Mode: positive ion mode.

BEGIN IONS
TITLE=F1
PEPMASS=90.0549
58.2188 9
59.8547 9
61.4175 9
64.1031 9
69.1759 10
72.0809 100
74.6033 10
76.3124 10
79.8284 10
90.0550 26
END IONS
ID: The ion is C3H8NO2+. A better scan would help confirm this. Some main peaks are unassigned, so the spectrum may be mixed. Observed at 140 s. Energy setting: 40.

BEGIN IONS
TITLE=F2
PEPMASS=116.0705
58.0655 4
70.0652 100 C4H8N+ (CH2O2 lost)
116.0706 28 C5H10NO2+ (precursor)
END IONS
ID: [M+H]+ of C5H9NO2; best candidate, uncertain: Proline, O=C(O)C1CCCN1. Likely class: Carboxylic acids and derivatives. Estimated probability 0.59. Observed at 140 s. Energy setting: 40.
Possible structures for C5H9NO2 [M+H]+ (probability): Proline, O=C(O)C1CCCN1 0.59; not listed 0.41

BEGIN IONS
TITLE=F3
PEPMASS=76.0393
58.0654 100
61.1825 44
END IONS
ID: Ion formula probably C2H6NO2+. A better scan would help confirm this. Some main peaks are unassigned, so the spectrum may be mixed. Observed at 142 s. Energy setting: 40.

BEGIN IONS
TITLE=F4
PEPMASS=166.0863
55.9329 7
104.9750 9
120.0808 100 C8H10N+ (CH2O2 lost)
124.0873 34
END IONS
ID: Likely formula C9H11NO2 ([M+H]+, ion C9H12NO2+). Estimated probability 0.89. The spectrum may be mixed. Observed at 142 s. Energy setting: 40.
Possible structures for C9H11NO2 [M+H]+ (probability): Phenylalanine, NC(Cc1ccccc1)C(=O)O 0.27; not listed 0.73

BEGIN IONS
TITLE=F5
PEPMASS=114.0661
58.9156 1
68.0496 1
86.0712 12 C3H8N3+ (CO lost)
104.0818 1
114.0662 100 C4H8N3O+ (precursor)
END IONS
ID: Likely formula C4H7N3O ([M+H]+, ion C4H8N3O+). Estimated probability 0.89. Observed at 148 s. Energy setting: 40.

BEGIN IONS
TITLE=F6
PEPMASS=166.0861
50.1699 7
53.3529 7
54.6948 9
56.5312 10
75.3913 9
81.9529 9
120.0809 100 C8H10N+ (CH2O2 lost)
124.0869 44
END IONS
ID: Likely formula C9H11NO2 ([M+H]+, ion C9H12NO2+). Estimated probability 0.80. Observed at 154 s. Energy setting: 40.
Possible structures for C9H11NO2 [M+H]+ (probability): Phenylalanine, NC(Cc1ccccc1)C(=O)O 0.11; not listed 0.89

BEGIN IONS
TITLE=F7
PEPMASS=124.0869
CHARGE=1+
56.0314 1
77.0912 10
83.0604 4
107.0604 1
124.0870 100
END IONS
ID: The ion is C6H10N3+. Observed at 156 s. Energy setting: 40.

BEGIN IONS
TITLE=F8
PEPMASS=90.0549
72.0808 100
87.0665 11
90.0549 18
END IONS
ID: The ion is C3H8NO2+. A better scan would help confirm this. Some main peaks are unassigned, so the spectrum may be mixed. Observed at 165 s. Energy setting: 40.

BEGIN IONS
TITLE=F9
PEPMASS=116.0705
58.0654 4 C3H8N+ (C2H2O2 lost)
70.0652 100 C4H8N+ (CH2O2 lost)
116.0706 27 C5H10NO2+ (precursor)
END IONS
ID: [M+H]+ of C5H9NO2; best candidate, uncertain: Proline, O=C(O)C1CCCN1. Likely class: Carboxylic acids and derivatives. Estimated probability 0.59. Observed at 165 s. Energy setting: 40.
Possible structures for C5H9NO2 [M+H]+ (probability): Proline, O=C(O)C1CCCN1 0.59; not listed 0.41

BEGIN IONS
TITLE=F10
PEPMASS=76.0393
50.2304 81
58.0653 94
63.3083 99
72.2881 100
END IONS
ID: The ion is C2H6NO2+. A better scan would help confirm this. Some main peaks are unassigned, so the spectrum may be mixed. Observed at 167 s. Energy setting: 40.

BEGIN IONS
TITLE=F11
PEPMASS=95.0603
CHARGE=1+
51.0410 5
52.0071 7
53.9203 6
54.0342 100 C3H4N+ (C2H3N lost)
55.0846 6
57.9033 5
60.9373 5
64.8910 5
95.0602 54 C5H7N2+ (precursor)
END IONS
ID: Ion formula probably C5H7N2+. Estimated probability 0.71. Observed at 170 s. Energy setting: 40.

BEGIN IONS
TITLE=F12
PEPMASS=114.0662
51.0744 1
86.0713 14 C3H8N3+ (CO lost)
101.9496 1
104.0819 2
114.0663 100 C4H8N3O+ (precursor)
END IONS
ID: Likely formula C4H7N3O ([M+H]+, ion C4H8N3O+). Estimated probability 0.88. Observed at 174 s. Energy setting: 40.
Possible structures for C4H7N3O [M+H]+ (probability): Creatinine, Cn1cc(O)nc1N 0.12; not listed 0.88

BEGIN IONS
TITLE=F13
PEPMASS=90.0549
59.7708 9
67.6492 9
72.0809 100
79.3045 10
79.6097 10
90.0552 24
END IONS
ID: The ion is C3H8NO2+. A better scan would help confirm this. Some main peaks are unassigned, so the spectrum may be mixed. Observed at 177 s. Energy setting: 40.

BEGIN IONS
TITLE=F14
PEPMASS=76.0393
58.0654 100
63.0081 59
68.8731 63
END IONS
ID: The ion is C2H6NO2+. A better scan would help confirm this. Some main peaks are unassigned, so the spectrum may be mixed. Observed at 179 s. Energy setting: 40.

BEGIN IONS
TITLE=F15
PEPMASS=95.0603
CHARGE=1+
51.1564 6
54.0342 100 C3H4N+ (C2H3N lost)
66.3325 6
72.7499 7
73.8730 7
76.3676 7
83.7747 6
85.9507 6
95.0604 61 C5H7N2+ (precursor)
END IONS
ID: The ion is C5H7N2+. A better scan would help confirm this. Estimated probability 0.98. Observed at 182 s. Energy setting: 40.

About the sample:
Species: Mus musculus
MS platform: Thermo Q Exactive Orbitrap
Material: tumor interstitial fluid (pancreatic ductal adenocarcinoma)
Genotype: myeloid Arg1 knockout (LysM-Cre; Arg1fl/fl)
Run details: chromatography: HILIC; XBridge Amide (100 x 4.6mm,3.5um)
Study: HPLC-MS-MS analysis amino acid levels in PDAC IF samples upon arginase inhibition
